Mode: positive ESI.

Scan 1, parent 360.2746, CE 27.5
55.055 33 C4H7+
67.055 80 C5H7+
69.071 38 C5H9+
71.050 75 C4H7O+
79.055 80 C6H7+
81.071 35 C6H9+
83.086 21 C6H11+
91.055 25 C7H7+
93.070 73 C7H9+
95.086 32 C7H11+
97.102 33 C7H13+
105.070 27 C8H9+
107.086 58 C8H11+
109.102 62 C8H13+
119.086 15 C9H11+
121.101 60 C9H13+
125.096 29 C8H13O+
153.127 60 C10H17O+
155.106 23 C9H15O2+
173.117 100 C9H17O3+
189.112 30 C9H17O4+
275.201 61 C18H27O2+ (CH11NO3 lost)
Call: Ion C19H38NO5+, likely [M+NH4]+ of C19H34O5; structure open. (p = 0.82).

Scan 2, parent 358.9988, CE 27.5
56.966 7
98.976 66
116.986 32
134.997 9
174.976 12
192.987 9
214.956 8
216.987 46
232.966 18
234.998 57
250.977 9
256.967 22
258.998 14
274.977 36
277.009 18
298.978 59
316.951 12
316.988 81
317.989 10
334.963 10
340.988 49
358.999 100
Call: Reads as inorganic or metal-containing ion. (p = 0.80).

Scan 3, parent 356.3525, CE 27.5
55.055 9 C4H7+
57.071 2 C4H9+
58.066 1 C3H8N+
69.071 8 C5H9+
70.066 13 C4H8N+
71.086 1 C5H11+
83.086 4 C6H11+
88.076 17 C4H10NO+
97.102 1 C7H13+
102.092 4 C5H12NO+
106.087 8 C4H12NO2+
312.326 1 C20H42NO+ (C2H4O lost)
338.341 6 C22H44NO+ (H2O lost)
356.352 100 C22H46NO2+ (precursor)
Call: [M+H]+ of C22H45NO2; probably n-oleyldiethanolamine, CCCCCCCCC=CCCCCCCCCN(CCO)CCO or a near isomer. (p = 0.72).
Ranked candidates for C22H45NO2 [M+H]+: n-oleyldiethanolamine, CCCCCCCCC=CCCCCCCCCN(CCO)CCO 72% | other 28%

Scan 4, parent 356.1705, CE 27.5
79.055 20 C6H7+
84.045 95 C4H6NO+
93.070 61 C7H9+
102.055 45 C4H8NO2+
105.070 40 C8H9+
107.086 100 C8H11+
119.086 15 C9H11+
121.065 21 C8H9O+
121.101 44 C9H13+
130.050 46 C5H8NO3+
135.117 17 C10H15+
145.101 36 C11H13+
148.060 36 C5H10NO4+
149.096 18 C10H13O+
163.112 75 C11H15O+
181.122 15 C11H17O2+
191.107 83 C12H15O2+
227.128 21 C12H19O4+
292.155 22 C16H22NO4+ (CH2O2 + H2O lost)
310.165 23 C16H24NO5+ (CH2O2 lost)
338.161 17 C17H24NO6+ (H2O lost)
356.171 21 C17H26NO7+ (precursor)
Call: Ion C17H26NO7+, likely [M+H]+ of C17H25NO7; structure open. Likely class: Carboxylic acids and derivatives. (p = 0.85).

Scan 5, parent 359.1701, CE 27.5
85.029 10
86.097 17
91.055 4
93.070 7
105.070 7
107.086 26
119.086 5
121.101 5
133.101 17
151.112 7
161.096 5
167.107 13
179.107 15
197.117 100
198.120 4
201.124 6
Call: Mass differences fit C6H10O5 to 197.117, C6H12O6 to 179.107. Small ions: 151.112 C10H15O+, 133.101 C10H13+, 121.101 C9H13+, 119.086 C9H11+, 107.086 C8H11+, 105.070 C8H9+, 93.070 C7H9+, 86.097 C5H12N+, 85.029 C4H5O2+. No confident formula. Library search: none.

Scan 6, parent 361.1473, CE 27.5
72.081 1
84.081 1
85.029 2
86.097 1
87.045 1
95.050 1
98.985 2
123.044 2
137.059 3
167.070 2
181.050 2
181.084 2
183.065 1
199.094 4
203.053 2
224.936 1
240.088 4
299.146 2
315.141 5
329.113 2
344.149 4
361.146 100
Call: Mass differences fit CH2O2 to 315.141, C6H10O5 to 199.094, C6H12O6 to 181.084. Small ions: 123.044 C7H7O2+, 95.050 C6H7O+, 87.045 C4H7O2+, 85.029 C4H5O2+, 84.081 C5H10N+. No confident formula. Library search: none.

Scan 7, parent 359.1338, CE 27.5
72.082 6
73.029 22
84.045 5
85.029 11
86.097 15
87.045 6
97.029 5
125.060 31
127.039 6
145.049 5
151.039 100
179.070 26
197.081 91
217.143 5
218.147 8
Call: Mass differences fit C6H10O5 to 197.081, C6H12O6 to 179.070. Small ions: 127.039 C6H7O3+, 125.060 C7H9O2+, 87.045 C4H7O2+, 85.029 C4H5O2+. No confident formula. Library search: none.

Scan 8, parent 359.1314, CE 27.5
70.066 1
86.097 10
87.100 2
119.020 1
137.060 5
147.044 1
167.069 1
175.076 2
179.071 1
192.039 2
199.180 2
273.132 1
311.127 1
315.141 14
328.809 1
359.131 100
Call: Mass differences fit CO2 to 315.141, C3H2O3 to 273.132. Small ions: 137.060 C8H9O2+, 86.097 C5H12N+. No confident formula. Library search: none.

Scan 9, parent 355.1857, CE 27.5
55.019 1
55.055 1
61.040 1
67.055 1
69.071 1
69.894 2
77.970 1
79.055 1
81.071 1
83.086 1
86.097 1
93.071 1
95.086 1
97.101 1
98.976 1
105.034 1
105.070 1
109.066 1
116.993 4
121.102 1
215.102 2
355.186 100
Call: Small ions: 121.102 C9H13+, 105.070 C8H9+, 97.101 C7H13+, 95.086 C7H11+, 86.097 C5H12N+, 81.071 C6H9+. No confident formula. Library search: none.

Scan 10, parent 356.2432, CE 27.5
55.055 100 C4H7+
67.055 68 C5H7+
69.071 57 C5H9+
79.055 68 C6H7+
81.071 46 C6H9+
83.086 55 C6H11+
91.055 56 C7H7+
93.070 41 C7H9+
95.050 50 C6H7O+
97.102 85 C7H13+
107.086 64 C8H11+
109.065 35 C7H9O+
121.029 42 C7H5O2+
121.065 40 C8H9O+
125.096 88 C8H13O+
135.081 50 C9H11O+
147.117 38 C11H15+
159.081 79 C11H11O+
193.122 48 C12H17O2+
203.128 76 C10H19O4+
221.117 76
289.180 41 C18H25O3+ (CH9NO2 lost)
Call: Ion C19H34NO5+, likely [M+NH4]+ of C19H30O5; structure open. (p = 0.82).

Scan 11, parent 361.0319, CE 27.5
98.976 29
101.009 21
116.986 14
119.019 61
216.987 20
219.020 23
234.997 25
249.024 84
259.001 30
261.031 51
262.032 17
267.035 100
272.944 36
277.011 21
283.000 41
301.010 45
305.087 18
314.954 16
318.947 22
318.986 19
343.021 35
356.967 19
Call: Mass differences fit H2O to 343.021, C3H6 to 318.986, C2H4O2 to 301.010. No confident formula. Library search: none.

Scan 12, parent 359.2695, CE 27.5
86.097 51 C5H12N+
91.055 19 C7H7+
95.086 10 C7H11+
103.123 4 C5H15N2+
115.055 12 C9H7+
117.070 23 C9H9+
145.065 100 C10H9O+
198.185 4 C12H24NO+
230.154 23 C15H20NO+
247.181 72 C15H23N2O+
248.184 4
359.269 35 C22H35N2O2+ (precursor)
Call: Ion C22H35N2O2+, likely [M+H]+ of C22H34N2O2; structure open. (p = 0.88).

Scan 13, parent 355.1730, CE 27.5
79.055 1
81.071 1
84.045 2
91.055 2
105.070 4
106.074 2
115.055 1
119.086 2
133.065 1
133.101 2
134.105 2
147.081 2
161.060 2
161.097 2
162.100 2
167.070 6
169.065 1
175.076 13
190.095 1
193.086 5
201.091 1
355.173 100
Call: Small ions: 133.101 C10H13+, 119.086 C9H11+, 115.055 C9H7+, 105.070 C8H9+, 91.055 C7H7+. No confident formula. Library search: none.

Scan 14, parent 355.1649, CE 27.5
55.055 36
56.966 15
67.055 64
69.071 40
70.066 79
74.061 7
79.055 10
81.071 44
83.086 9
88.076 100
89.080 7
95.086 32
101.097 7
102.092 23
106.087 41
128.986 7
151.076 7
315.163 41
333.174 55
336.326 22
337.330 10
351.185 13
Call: Small ions: 106.087 C4H12NO2+, 102.092 C5H12NO+, 101.097 C6H13O+, 95.086 C7H11+, 88.076 C4H10NO+, 79.055 C6H7+. No confident formula. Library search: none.

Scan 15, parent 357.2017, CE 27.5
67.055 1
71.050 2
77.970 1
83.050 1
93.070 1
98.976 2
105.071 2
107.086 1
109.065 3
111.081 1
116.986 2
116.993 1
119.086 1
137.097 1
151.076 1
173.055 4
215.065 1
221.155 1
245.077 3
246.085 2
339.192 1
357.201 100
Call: Mass differences fit H2O to 339.192. Small ions: 151.076 C9H11O2+, 119.086 C9H11+, 111.081 C7H11O+, 109.065 C7H9O+, 105.071 C8H9+, 93.070 C7H9+, 83.050 C5H7O+. No confident formula. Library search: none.

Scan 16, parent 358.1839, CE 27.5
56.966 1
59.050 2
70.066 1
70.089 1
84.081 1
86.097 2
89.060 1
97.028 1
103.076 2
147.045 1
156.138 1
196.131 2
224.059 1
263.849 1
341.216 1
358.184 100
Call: Mass differences fit C6H10O5 to 196.131. Small ions: 156.138 C9H18NO+, 103.076 C5H11O2+, 97.028 C5H5O2+, 89.060 C4H9O2+, 86.097 C5H12N+, 84.081 C5H10N+. Formula candidates: C15H29NNaO7+, score 0.32. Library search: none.

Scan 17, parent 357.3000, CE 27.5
55.055 68 C4H7+
57.071 42 C4H9+
67.055 86 C5H7+
69.071 100 C5H9+
71.086 24 C5H11+
79.055 48 C6H7+
81.071 88 C6H9+
83.086 69 C6H11+
93.070 62 C7H9+
95.086 84 C7H11+
97.065 28 C6H9O+
97.102 46 C7H13+
107.086 46 C8H11+
109.102 43 C8H13+
111.117 18 C8H15+
121.102 83 C9H13+
123.117 16 C9H15+
135.117 62 C10H15+
149.133 30 C11H17+
247.242 75 C18H31+
265.253 82 C18H33O+ (C3H8O3 lost)
339.289 56 C21H39O3+ (H2O lost)
Call: Tentatively the lipid MG 18:1 (C21H40O4, [M+H]+). (p = 0.51).

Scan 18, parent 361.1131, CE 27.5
79.055 6 C6H7+
85.029 6 C4H5O2+
91.055 4 C7H7+
93.070 11 C7H9+
95.050 29 C6H7O+
98.985 5
104.993 5
105.045 5
121.065 15 C8H9O+
123.044 17 C7H7O2+
123.080 5 C8H11O+
125.024 9 C6H5O3+
139.075 9 C8H11O2+
140.047 100 C7H8O3+•
149.060 6 C9H9O2+
155.070 47 C8H11O3+
167.070 66 C9H11O3+
173.081 5 C8H13O4+
181.049 8 C9H9O4+
199.060 78 C9H11O5+
199.096 23 C10H15O4+
Call: Ion C15H21O10+, likely [M+H]+ of C15H20O10; structure open. Likely class: Tannins. (p = 0.99).
Ranked candidates for C15H20O10 [M+H]+: Benzoic acid + 1O, 2MeO, O-Hex, COc1cc(C(=O)OC2OC(CO)C(O)C(O)C2O)cc(OC)c1O 13% | other 87%

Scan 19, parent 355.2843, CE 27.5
55.055 33 C4H7+
57.071 13 C4H9+
67.055 81 C5H7+
69.071 34 C5H9+
79.055 26 C6H7+
81.071 100 C6H9+
83.086 29 C6H11+
91.055 20 C7H7+
93.070 30 C7H9+
95.086 83 C7H11+
97.102 17 C7H13+
105.070 17 C8H9+
107.086 19 C8H11+
109.102 39 C8H13+
119.086 14 C9H11+
121.101 26 C9H13+
123.117 22 C9H15+
133.101 19 C10H13+
163.148 14 C12H19+
245.227 45 C18H29+
263.237 54 C18H31O+ (C3H8O3 lost)
337.273 35 C21H37O3+ (H2O lost)
Call: Ion C21H39O4+, likely [M+H]+ of C21H38O4; structure open. (p = 0.97).

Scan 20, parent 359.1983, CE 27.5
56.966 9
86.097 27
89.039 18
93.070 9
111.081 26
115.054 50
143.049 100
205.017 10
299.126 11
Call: Small ions: 115.054 C9H7+, 111.081 C7H11O+, 93.070 C7H9+, 89.039 C7H5+, 86.097 C5H12N+. No confident formula. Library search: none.

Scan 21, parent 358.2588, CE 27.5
67.055 6 C5H7+
79.055 4 C6H7+
81.071 11 C6H9+
87.045 5 C4H7O2+
95.086 5 C7H11+
109.065 5 C7H9O+
111.044 6 C6H7O2+
137.060 52 C8H9O2+
277.180 100 C17H25O3+ (C2H11NO2 lost)
278.183 5
295.191 24 C17H27O4+ (C2H9NO lost)
Call: [M+NH4]+ of C19H32O5; a weak lead is COC(=O)CCCCCCCCCCC1(OC)OC(=O)C(C)=C1C or something close to it. (p = 0.58).
Ranked candidates for C19H32O5 [M+NH4]+: COC(=O)CCCCCCCCCCC1(OC)OC(=O)C(C)=C1C 58% | COC1(OC)CC(=O)C(CCCCCCCCCCO)=C(C)C1=O 4% | other 38%

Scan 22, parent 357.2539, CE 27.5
55.055 8 C4H7+
83.086 5 C6H11+
86.097 14 C5H12N+
91.055 5 C7H7+
93.070 9 C7H9+
111.081 100 C7H11O+
145.065 19 C10H9O+
230.154 7 C15H20NO+
247.181 26 C15H23N2O+
357.254 24 C22H33N2O2+ (precursor)
Call: Ion formula probably C22H33N2O2+. (p = 0.77).

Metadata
Source given for the study: Sagittaria trifolia
Instrument: Q Exactive
Study: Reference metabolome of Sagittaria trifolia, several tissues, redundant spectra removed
